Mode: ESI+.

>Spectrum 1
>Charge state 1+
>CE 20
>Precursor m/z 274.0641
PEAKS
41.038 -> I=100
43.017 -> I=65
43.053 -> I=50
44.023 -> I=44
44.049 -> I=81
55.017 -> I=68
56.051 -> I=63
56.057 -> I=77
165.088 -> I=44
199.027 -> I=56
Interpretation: Likely formula C12H13NO5 ([M+Na]+, ion C12H13NNaO5+). Another ion of the same compound would help confirm this. Confidence 0.82. Eluted at 7.2 min.
Assigned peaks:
  165.088: C10H13O2+
  56.051: C3H6N+
  55.017: C3H3O+
  44.049: C2H6N+
  43.053: C3H7+
  43.017: C2H3O+
  41.038: C3H5+

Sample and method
Species: Homo sapiens
Instrument: Bruker TIMS tof MS
Extract: untreated raw urine
Material: urine
Run details: factor: Metabolite peak Area; chromatography: Reversed phase; Bruker Intensity Solo 1.8 C18-2 (2.1 × 100 mm 1.8 μm 90 Å)
Project: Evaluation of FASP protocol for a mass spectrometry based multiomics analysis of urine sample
